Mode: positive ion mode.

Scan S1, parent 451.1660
129.0483:7 152.0096:6 163.0529:6[C7H12ClO2+] 180.0817:14[C13H10N+] 182.0571:6 203.0640:6 207.0921:100[C14H11N2+] 229.1435:7 235.0974:12 283.1231:7
Annotation: Ion C23H24ClN6O2+, likely [M+H]+ of C23H23ClN6O2; structure open. Estimated probability 0.80. tR 377 s.
Ranked candidates for C23H23ClN6O2 [M+H]+: CCCCc1nc(Cl)c(C(=O)OC)n1Cc1ccc(-c2ccccc2-c2nn[nH]n2)cc1: 0.18; CCCCC(O)c1nc(Cl)c(C=O)n1Cc1ccc(-c2ccccc2-c2nn[nH]n2)cc1 (in silico): 0.06; CCCCc1nc(Cl)c(C(=O)OC)n1Cc1ccc(-c2ccccc2-n2cnnn2)cc1: 0.04; something else: 0.72

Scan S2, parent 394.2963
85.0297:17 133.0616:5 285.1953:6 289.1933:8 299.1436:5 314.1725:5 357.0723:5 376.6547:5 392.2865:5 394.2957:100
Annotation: Best ion formula, uncertain: C23H40NO4+. This scan alone may not settle the call. tR 378 s.

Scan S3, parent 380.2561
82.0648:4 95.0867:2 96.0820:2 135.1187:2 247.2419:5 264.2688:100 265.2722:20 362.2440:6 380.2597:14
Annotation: Composition C18H39NO5P+; not identified further. Much of the strong signal is not assigned to this ion. tR 381 s.

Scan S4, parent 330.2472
95.0866:12[C7H11+] 159.1178:9[C12H15+] 165.1256:13 193.2008:23 194.2013:10 235.2075:13[C16H27O+ (loss of C2H9NOS)] 268.2679:27 313.2217:100[C18H33O2S+ (loss of NH3)] 315.2164:15 330.2493:25[C18H36NO2S+ (precursor)]
Annotation: Best ion formula, uncertain: C18H36NO2S+. This scan alone may not settle the call. Estimated probability 0.75. tR 382 s.

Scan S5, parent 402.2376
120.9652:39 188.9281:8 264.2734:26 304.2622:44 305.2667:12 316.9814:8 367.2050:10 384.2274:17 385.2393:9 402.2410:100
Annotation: Tentatively the lipid SPBP 18:1;O2 (C18H38NO5P, [M+Na]+). tR 383 s.

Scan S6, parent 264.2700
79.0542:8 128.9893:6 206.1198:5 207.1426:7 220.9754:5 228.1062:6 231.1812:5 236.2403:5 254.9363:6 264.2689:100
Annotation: Best ion formula, uncertain: C18H34N+. This scan alone may not settle the call. tR 384 s.

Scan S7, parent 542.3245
86.0964:2 125.0021:7 184.0742:100[C5H15NO4P+] 185.0791:7 498.4941:3 507.4936:6 542.3243:31[C28H49NO7P+ (precursor)]
Annotation: Composition C28H49NO7P+; not identified further. Estimated probability 1.00. tR 392 s.

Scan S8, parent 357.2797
105.0328:14[C7H5O+] 109.1038:15 145.1002:12 149.0593:100[C9H9O2+] 195.1398:11 202.1082:11 229.1931:14 247.1667:15 261.1828:11 357.2820:95[C24H37O2+ (precursor)]
Annotation: Best ion formula, uncertain: C24H37O2+. Estimated probability 0.55. tR 393 s.

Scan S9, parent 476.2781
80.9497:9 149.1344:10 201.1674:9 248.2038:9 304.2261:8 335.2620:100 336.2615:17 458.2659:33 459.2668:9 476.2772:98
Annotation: Best ion formula, uncertain: C23H43NO7P+. tR 394 s.

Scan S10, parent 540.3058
86.0965:15[C5H12N+] 104.1077:65[C5H14NO+] 146.9819:20[C2H5NaO4P+] 184.0750:60 481.2324:93[C23H39NaO7P+ (loss of C3H9N)] 482.2371:18 498.4913:20 507.4932:26 508.0065:8 540.3070:100[C26H48NNaO7P+ (precursor)]
Annotation: Tentatively the lipid LPC 18:3 (C26H48NO7P, [M+Na]+). This scan alone may not settle the call. Estimated probability 0.53. tR 397 s.

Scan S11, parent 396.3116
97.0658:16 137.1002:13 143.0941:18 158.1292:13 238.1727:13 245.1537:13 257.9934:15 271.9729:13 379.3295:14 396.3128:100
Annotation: Best ion formula, uncertain: C23H42NO4+. tR 397 s.

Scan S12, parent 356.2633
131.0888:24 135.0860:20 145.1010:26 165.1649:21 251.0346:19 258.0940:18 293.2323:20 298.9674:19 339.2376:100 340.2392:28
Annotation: Ranked ion formulas (unconfirmed): C20H38NO2S+, score 0.55. Top candidate: [M+H]+ of C20H37NO2S. Under C20H38NO2S+: assigned ions: 339.2376 C20H35O2S+, 165.1649 C12H21+, 145.1010 C11H13+, 131.0888 C7H15S+. Mass differences fit NH3 to 339.2376. tR 398 s.

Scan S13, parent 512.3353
86.0962:6[C5H12N+] 104.1080:26[C5H14NO+] 124.9997:12[C2H6O4P+] 166.0620:3 184.0744:100[C5H15NO4P+] 185.0741:6 186.0801:3 509.3337:12 510.3395:6 512.3381:78[C24H51NO8P+ (precursor)]
Annotation: Tentatively the lipid LPC 16:0;O (C24H50NO8P, [M+H]+). Estimated probability 0.74. tR 399 s.

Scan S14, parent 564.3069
104.1078:55[C5H14NO+] 146.9817:21[C2H5NaO4P+] 184.0728:17 302.1132:6[C11H22NNaO5P+] 444.1964:6 505.2308:31 506.2335:11 537.8182:6 561.2935:7 564.3068:100[C28H48NNaO7P+ (precursor)]
Annotation: Probably LPC 20:5, C28H48NO7P, as [M+Na]+. Estimated probability 0.79. tR 399 s.

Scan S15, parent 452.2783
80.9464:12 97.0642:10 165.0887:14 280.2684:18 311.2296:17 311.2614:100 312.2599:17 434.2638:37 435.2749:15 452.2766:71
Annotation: Best ion formula, uncertain: C21H43NO7P+. tR 400 s.

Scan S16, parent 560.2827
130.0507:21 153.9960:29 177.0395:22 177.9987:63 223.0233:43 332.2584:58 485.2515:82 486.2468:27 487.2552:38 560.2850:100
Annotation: Mass differences fit C2H5NO2 to 485.2515. By mass alone: 130.0507 C5H8NO3+. tR 402 s.

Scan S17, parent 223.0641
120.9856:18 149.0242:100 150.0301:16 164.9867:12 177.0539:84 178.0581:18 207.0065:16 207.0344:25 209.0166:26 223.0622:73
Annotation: Probably not a sample metabolite as such: calcium adduct ion, CaC10H15O3+. Estimated probability 0.80. tR 402 s.

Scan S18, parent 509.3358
97.1035:4 125.0011:7[C2H6O4P+] 184.0746:100[C5H15NO4P+] 185.0776:16 311.1929:4 335.3576:4 366.2240:4 422.7883:4 441.9944:4 506.3141:4
Annotation: Ion C24H50N2O7P+, likely [M+H]+ of C24H49N2O7P; structure open. Estimated probability 0.74. tR 403 s.
Ranked candidates for C24H49N2O7P [M+H]+: CCCCCCCCCCCCCCCC(=O)NC(COP(=O)([O-])OCC[N+](C)(C)C)C(=O)O: 0.25; something else: 0.75

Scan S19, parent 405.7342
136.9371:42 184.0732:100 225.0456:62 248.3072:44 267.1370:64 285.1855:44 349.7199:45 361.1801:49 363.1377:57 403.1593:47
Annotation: No confident match or formula. tR 407 s.

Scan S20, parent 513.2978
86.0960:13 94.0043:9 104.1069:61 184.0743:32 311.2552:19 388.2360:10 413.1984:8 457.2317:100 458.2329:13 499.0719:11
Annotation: By mass alone: 104.1069 C5H14NO+, 86.0960 C5H12N+. Commonly read as 104.1069 (choline), though other structures fit. tR 407 s.

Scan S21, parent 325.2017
153.0500:9 191.1106:6 209.1184:100[C12H17O3+] 210.1217:20 237.1135:92[C13H17O4+ (loss of C5H12O)] 238.1147:6 269.1411:52 293.1765:31[C17H25O4+ (loss of CH4O)] 294.1832:7 325.2019:61[C18H29O5+ (precursor)]
Annotation: Ion C18H29O5+, likely [M+H]+ of C18H28O5; structure open. Estimated probability 0.80. tR 409 s.

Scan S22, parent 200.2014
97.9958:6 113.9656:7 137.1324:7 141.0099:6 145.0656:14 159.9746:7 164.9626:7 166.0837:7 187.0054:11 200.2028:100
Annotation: Composition C12H26NO+; not identified further. This scan alone may not settle the call. tR 410 s.

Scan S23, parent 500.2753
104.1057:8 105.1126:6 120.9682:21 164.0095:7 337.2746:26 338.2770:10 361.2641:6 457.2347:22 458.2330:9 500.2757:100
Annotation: Probably LPE 18:2, C23H44NO7P, as [M+Na]+. tR 411 s.

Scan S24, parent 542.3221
86.0968:7[C5H12N+] 146.9830:42[C2H5NaO4P+] 184.0757:10[C12H10NO+] 337.2747:23[C21H37O3+] 483.2470:20[C23H41NaO7P+ (loss of C3H9N)] 484.2530:6 498.4937:8 507.5016:9 539.3116:9 542.3234:100[C26H50NNaO7P+ (precursor)]
Annotation: Ion C26H50NNaO7P+, likely [M+Na]+ of C26H50NO7P; structure open. Class: Glycerophospholipids. Estimated probability 0.93. tR 413 s.

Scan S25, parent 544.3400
86.0969:3 125.0000:7[C2H6O4P+] 146.9826:3 184.0741:100[C5H15NO4P+] 185.0773:5 337.2757:2 483.2489:3 542.3245:12 544.3413:36[C28H51NO7P+ (precursor)]
Annotation: Tentatively the lipid LPC 20:4 (C28H50NO7P, [M+H]+). Estimated probability 0.52. tR 416 s.

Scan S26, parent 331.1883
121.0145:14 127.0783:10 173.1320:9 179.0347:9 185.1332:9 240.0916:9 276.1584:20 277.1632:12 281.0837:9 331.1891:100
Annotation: Best ion formula, uncertain: C18H28NaO4+. This scan alone may not settle the call. tR 417 s.

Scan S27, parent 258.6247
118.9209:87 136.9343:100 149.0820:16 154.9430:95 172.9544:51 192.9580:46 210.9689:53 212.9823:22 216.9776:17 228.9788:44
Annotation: Reads as inorganic or metal-containing ion. Estimated probability 0.80. tR 419 s.

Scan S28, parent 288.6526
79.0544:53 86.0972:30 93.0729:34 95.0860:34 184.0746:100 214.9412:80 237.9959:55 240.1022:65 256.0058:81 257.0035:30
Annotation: By mass alone: 86.0972 C5H12N+, 79.0544 C6H7+. tR 422 s.

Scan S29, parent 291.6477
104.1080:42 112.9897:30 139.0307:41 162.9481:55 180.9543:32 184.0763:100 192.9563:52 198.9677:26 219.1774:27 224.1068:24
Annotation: No annotation. tR 426 s.

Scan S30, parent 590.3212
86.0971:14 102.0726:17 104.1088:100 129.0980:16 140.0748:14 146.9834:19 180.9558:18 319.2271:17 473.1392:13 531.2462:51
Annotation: Mass differences fit C3H9N to 531.2462. By mass alone: 86.0971 C5H12N+. tR 427 s.

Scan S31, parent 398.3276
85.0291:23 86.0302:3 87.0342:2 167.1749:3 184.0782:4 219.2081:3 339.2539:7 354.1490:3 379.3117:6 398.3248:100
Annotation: Mass differences fit C3H9N to 339.2539. By mass alone: 85.0291 C4H5O2+. tR 428 s.

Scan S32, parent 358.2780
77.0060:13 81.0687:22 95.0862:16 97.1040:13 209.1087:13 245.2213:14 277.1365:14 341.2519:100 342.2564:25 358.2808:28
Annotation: Best ion formula, uncertain: C20H40NO2S+. tR 428 s.

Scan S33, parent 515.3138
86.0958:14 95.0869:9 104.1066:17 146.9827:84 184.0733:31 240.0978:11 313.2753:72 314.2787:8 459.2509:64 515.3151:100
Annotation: Mass differences fit C4H8 to 459.2509. By mass alone: 104.1066 C5H14NO+, 86.0958 C5H12N+. Commonly read as 104.1066 (choline), though other structures fit. tR 431 s.

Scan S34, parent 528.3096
133.1016:5[C10H13+] 216.0663:7[C12H10NO3+] 356.2978:8[C24H38NO+] 357.2924:5 387.2921:52[C25H39O3+] 388.2944:20 389.2911:5 510.3027:19 511.3034:14 528.3082:100[C27H47NO7P+ (precursor)]
Annotation: Best ion formula, uncertain: C27H47NO7P+. Estimated probability 0.89. tR 435 s.

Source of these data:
Source: Homo sapiens
Instrument: maXis 4G
Preparation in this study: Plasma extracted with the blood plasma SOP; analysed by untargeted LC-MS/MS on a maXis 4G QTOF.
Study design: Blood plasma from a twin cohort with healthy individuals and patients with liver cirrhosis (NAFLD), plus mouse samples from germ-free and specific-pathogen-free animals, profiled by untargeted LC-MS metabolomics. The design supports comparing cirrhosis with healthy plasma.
Clinical group: liver cirrhosis
Material: blood plasma
Title: Nobel twin study blood plasma
